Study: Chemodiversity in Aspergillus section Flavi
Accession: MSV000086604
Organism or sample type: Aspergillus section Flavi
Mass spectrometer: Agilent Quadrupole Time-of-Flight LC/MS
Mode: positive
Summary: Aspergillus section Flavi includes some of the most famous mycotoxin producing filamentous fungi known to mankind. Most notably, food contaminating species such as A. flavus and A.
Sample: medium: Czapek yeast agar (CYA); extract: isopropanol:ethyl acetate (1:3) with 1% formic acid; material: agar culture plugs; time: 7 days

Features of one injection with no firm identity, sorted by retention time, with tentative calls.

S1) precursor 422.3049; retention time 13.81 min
strong (>30%): 146.060 [C9H8NO+]
medium (5-30%): 422.304 [C28H40NO2+ precursor] 404.295 [C28H38NO+ loss of H2O] 404.257 271.243 [C20H31+ loss of C8H9NO2] 259.243 254.157 245.226 [C18H29+ loss of C10H11NO2] 240.139 214.124 203.181 175.148 [C13H19+] 147.116 [C11H15+] 133.100 109.101 [C8H13+]
weak (<5%): 215.183 145.101 121.098
ID: The ion is C28H40NO2+. A better scan would help confirm this.

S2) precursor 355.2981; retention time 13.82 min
strong (>30%): 121.102 119.085 [C9H11+] 109.100 [C8H13+] 107.086 [C8H11+] 93.069 [C7H9+]
medium (5-30%): 254.870 217.195 [C16H25+ loss of C9H14O] 215.178 [C16H23+ loss of C9H16O] 213.164 [C16H21+ loss of C9H18O] 175.146 171.119 139.079 133.100 [C10H13+] 123.116 [C9H15+] 106.072 97.063
weak (<5%): 187.149 185.131
ID: Tentative composition C25H39O+.

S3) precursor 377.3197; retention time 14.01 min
strong (>30%): 377.319 [C28H41+ precursor] 159.116 [C12H15+] 157.100 [C12H13+]
medium (5-30%): 279.212 252.188 [C19H24+•] 251.181 237.159 217.194 [C16H25+ loss of C12H16] 197.132 [C15H17+ loss of C13H24] 173.131 171.118 160.119 149.131 135.118 [C10H15+] 95.084 80.049 69.070 [C5H9+] 57.069 [C4H9+]
ID: Tentative composition C28H41+. A better scan would help confirm this.

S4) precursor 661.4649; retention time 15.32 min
strong (>30%): 661.464 [C37H66NaO8+ precursor] 489.355 467.373 [C28H51O5+ loss of C9H15NaO3] 405.224 [C21H34NaO6+] 109.102 [C8H13+]
medium (5-30%): 486.733 406.230 295.190 [C17H27O4+] 195.098 [C9H16NaO3+] 156.108 155.105 [C7H16NaO2+] 85.101 [C6H13+] 83.086 [C6H11+] 67.054 [C5H7+] 57.069 [C4H9+]
weak (<5%): 573.557 490.365 402.818
ID: Tentative composition C37H66NaO8+.

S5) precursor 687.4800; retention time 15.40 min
strong (>30%): 687.482 [C39H68NaO8+ precursor] 515.371 405.224
medium (5-30%): 517.452 516.375 493.388 383.242 266.252 265.253 [C18H33O+] 195.100 [C9H16NaO3+] 155.106 [C9H15O2+] 121.102 109.101 [C8H13+] 71.048 59.049 [C3H7O+]
weak (<5%): 385.219 [C18H34NaO7+] 95.084 [C7H11+] 81.069 [C6H9+]
ID: Tentative composition C39H68NaO8+.

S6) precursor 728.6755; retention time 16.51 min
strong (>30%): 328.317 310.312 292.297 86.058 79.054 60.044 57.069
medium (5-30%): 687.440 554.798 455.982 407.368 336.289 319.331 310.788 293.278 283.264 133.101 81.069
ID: Tentative composition C44H90NO6+.

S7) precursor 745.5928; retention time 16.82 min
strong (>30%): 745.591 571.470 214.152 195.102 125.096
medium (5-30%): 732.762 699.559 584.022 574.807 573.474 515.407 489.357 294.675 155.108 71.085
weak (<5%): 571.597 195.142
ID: By mass alone: 125.096 C8H13O+, 71.085 C5H11+.

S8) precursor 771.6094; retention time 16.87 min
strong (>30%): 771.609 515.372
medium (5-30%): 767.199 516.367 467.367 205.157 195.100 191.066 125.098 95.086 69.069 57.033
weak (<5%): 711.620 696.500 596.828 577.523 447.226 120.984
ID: By mass alone: 95.086 C7H11+, 57.033 C3H5O+.

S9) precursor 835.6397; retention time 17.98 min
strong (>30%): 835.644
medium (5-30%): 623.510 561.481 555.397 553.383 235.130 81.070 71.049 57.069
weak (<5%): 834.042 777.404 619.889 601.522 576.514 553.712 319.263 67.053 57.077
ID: By mass alone: 81.070 C6H9+, 57.069 C4H9+.

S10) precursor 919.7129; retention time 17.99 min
strong (>30%): 321.242 [C20H33O3+]
medium (5-30%): 884.030 321.310
weak (<5%): 321.333
ID: Tentative composition C57H100KO6+.
